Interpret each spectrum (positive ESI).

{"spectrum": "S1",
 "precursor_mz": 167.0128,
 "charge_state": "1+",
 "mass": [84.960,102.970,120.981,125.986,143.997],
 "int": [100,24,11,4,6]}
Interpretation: Likely calcium adduct ion: CaC5H7N2O2+. Confidence 0.89. RT = 371 s

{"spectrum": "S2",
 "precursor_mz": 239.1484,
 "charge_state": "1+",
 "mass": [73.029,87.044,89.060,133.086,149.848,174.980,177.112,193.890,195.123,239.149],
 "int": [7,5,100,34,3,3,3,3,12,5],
 "annotation": ["C3H5O2+","C4H7O2+","C4H9O2+","C6H13O3+","","","","","C8H19O5+ loss of C2H4O","C10H23O6+ precursor"]}
Interpretation: Likely pentaethylene glycol, OCCOCCOCCOCCOCCO (C10H22O6, [M+H]+). Class: Organooxygen compounds. Confidence 0.86. RT = 364 s.
Candidates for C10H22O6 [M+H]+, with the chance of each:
pentaethylene glycol, OCCOCCOCCOCCOCCO 0.86
not listed 0.14

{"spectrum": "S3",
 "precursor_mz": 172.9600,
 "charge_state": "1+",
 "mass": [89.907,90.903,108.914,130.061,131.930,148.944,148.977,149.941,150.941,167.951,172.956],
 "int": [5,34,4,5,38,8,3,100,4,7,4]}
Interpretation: Likely inorganic or metal-containing ion. Confidence 0.80. RT = 359 s

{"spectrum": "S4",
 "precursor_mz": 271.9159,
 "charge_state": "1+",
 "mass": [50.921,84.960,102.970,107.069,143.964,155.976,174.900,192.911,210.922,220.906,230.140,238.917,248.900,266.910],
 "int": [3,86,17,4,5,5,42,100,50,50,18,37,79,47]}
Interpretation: Likely inorganic or metal-containing ion. Confidence 0.80. RT = 369 s

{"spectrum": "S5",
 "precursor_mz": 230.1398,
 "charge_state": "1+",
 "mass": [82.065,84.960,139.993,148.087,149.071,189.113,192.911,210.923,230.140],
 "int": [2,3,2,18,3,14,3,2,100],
 "annotation": ["C5H8N+","","","C8H10N3+ loss of C4H6N2","C6H7N5+•","C10H13N4+ loss of C2H3N","","","C12H16N5+ precursor"]}
Interpretation: Ion formula probably C12H16N5+. Confidence 0.66. RT = 368 s

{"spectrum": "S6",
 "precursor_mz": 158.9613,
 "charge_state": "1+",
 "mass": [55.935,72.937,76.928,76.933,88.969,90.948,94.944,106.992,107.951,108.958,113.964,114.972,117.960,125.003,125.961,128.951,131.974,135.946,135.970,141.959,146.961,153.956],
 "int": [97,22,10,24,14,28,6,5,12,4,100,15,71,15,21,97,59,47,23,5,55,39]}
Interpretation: Likely inorganic or metal-containing ion. Confidence 0.80. RT = 365 s

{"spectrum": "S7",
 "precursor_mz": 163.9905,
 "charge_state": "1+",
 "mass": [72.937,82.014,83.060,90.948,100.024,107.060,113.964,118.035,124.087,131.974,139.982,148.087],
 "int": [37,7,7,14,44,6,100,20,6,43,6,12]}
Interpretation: Likely inorganic or metal-containing ion. Confidence 0.80. RT = 369 s

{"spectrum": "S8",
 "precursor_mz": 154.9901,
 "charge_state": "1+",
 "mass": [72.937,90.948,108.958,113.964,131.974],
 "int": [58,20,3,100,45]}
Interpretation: Likely inorganic or metal-containing ion. Confidence 0.80. RT = 370 s

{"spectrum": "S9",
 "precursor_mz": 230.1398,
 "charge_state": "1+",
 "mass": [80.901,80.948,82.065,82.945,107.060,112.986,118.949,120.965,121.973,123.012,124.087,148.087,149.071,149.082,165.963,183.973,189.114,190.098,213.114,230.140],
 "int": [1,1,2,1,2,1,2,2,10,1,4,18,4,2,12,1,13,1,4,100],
 "annotation": ["","","C5H8N+","","C6H7N2+","","","","","","C6H10N3+","C8H10N3+ loss of C4H6N2","","C7H9N4+ loss of C5H7N","","","C10H13N4+ loss of C2H3N","","C12H13N4+ loss of NH3","C12H16N5+ precursor"]}
Interpretation: Ion formula probably C12H16N5+. Class: Diazines. This scan alone may not settle the call. Confidence 0.79. RT = 357 s

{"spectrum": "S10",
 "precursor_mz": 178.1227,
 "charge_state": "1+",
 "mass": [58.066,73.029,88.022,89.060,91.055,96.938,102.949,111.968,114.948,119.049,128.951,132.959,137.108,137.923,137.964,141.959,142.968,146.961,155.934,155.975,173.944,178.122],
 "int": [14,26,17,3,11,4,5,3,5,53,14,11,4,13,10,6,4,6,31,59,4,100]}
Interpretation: Ion formula C11H16NO+; adduct and structure open. RT = 362 s

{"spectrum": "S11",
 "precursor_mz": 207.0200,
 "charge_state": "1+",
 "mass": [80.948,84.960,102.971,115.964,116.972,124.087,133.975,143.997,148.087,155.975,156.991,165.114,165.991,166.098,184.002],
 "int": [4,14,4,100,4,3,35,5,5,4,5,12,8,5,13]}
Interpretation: Likely inorganic or metal-containing ion. This scan alone may not settle the call. Confidence 0.78. RT = 360 s

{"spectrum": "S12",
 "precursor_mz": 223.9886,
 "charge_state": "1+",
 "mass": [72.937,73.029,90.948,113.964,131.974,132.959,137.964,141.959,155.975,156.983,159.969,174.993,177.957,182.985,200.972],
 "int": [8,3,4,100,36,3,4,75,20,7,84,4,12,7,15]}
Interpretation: Likely inorganic or metal-containing ion. Confidence 0.80. RT = 366 s

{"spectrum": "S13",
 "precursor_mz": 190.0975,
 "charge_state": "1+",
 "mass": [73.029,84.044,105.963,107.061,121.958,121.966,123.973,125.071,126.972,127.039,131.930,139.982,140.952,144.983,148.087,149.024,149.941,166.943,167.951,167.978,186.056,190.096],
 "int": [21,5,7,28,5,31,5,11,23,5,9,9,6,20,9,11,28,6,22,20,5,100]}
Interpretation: Ion formula C10H12N3O+; adduct and structure open. This scan alone may not settle the call. RT = 368 s

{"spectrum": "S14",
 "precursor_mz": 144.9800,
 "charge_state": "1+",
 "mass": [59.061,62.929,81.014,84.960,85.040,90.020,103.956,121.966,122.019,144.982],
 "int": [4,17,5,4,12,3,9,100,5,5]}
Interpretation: Likely inorganic or metal-containing ion. This scan alone may not settle the call. Confidence 0.78. RT = 366 s

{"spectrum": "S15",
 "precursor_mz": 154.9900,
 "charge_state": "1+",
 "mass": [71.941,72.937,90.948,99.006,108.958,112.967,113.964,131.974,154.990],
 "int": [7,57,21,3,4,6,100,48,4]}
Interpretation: Likely inorganic or metal-containing ion. Confidence 0.80. RT = 360 s

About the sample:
Acquired on: Q Exactive
This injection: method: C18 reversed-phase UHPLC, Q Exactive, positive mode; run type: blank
Title: EMP 500 Metabolomics
Accession: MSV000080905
